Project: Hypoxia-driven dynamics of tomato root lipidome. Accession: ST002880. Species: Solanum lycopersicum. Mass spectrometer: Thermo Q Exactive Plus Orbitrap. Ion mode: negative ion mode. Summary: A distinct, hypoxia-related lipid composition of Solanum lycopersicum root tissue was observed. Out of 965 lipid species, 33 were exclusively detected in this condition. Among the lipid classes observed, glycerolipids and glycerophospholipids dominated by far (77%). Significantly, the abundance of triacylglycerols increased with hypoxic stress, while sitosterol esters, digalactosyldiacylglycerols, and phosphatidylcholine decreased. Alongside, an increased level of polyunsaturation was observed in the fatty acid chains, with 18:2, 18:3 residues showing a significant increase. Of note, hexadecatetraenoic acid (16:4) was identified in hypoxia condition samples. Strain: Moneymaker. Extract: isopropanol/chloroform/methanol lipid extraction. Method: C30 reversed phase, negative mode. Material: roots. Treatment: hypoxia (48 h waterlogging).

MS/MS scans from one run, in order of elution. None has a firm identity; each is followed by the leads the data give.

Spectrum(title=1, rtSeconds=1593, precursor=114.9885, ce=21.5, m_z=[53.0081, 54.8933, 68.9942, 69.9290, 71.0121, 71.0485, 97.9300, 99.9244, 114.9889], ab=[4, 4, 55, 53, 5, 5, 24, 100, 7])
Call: Reads as inorganic or metal-containing ion. This scan alone may not settle the call. The spectrum may be mixed.

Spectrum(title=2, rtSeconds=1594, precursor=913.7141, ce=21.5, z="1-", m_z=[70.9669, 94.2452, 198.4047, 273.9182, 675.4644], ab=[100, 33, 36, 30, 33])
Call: Tentative composition C56H97O9-. This scan alone may not settle the call. Much of the strong signal is not assigned to this ion.

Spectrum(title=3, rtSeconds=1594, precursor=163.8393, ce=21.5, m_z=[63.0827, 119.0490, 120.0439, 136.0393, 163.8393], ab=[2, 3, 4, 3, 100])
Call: Reads as inorganic or metal-containing ion. This scan alone may not settle the call.

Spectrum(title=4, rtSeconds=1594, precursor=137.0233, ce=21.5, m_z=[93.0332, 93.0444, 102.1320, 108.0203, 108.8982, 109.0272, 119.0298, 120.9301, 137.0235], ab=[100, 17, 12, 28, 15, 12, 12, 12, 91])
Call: Precursor loses CO2 to 93.0332. Formula: undetermined. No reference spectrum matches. The spectrum may be mixed.

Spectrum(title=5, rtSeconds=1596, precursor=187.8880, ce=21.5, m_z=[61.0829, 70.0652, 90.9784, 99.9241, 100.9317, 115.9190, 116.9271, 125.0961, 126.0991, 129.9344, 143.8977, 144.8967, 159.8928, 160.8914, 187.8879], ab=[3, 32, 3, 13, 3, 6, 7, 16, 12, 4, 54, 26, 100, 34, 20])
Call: Reads as inorganic or metal-containing ion.

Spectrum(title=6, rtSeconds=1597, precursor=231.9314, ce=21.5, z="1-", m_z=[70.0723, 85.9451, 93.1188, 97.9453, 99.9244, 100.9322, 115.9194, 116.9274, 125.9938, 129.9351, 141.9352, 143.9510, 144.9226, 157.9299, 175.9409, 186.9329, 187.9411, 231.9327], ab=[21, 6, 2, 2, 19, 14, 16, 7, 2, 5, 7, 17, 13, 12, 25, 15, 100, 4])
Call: Reads as inorganic or metal-containing ion.

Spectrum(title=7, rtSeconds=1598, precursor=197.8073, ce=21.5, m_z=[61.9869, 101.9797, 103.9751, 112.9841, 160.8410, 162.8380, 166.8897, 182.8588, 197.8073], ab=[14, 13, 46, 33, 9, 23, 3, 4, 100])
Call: Reads as inorganic or metal-containing ion. The spectrum may be mixed.

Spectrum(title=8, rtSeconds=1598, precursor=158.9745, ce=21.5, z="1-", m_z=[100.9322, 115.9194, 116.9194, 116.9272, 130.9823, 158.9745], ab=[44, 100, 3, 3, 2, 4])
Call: Reads as inorganic or metal-containing ion.

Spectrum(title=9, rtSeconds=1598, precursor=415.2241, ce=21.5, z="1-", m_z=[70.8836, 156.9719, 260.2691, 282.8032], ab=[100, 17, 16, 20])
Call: Tentative composition C23H31N2O5-. Another ion of the same compound would help confirm this. Much of the strong signal is not assigned to this ion.

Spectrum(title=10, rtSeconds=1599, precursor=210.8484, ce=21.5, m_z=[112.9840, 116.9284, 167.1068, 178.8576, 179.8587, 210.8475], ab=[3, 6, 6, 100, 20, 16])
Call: Reads as inorganic or metal-containing ion.

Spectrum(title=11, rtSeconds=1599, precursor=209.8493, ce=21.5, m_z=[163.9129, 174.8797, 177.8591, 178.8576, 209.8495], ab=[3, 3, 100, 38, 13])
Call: Reads as inorganic or metal-containing ion.

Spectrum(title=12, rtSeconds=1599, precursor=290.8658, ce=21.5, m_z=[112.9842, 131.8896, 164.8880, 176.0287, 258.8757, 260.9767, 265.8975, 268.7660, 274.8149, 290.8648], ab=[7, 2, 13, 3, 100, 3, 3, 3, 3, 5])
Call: Reads as inorganic or metal-containing ion. This scan alone may not settle the call.

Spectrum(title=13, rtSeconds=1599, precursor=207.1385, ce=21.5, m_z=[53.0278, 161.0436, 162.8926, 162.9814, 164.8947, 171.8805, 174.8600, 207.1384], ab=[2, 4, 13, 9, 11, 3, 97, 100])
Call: Reads as inorganic or metal-containing ion. The spectrum may be mixed.

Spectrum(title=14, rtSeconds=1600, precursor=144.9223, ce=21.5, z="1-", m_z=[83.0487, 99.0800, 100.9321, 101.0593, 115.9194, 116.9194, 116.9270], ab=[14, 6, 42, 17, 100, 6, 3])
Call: Reads as inorganic or metal-containing ion.

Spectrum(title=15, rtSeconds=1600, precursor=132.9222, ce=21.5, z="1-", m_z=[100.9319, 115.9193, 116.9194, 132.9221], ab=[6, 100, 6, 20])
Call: Reads as inorganic or metal-containing ion. This scan alone may not settle the call.
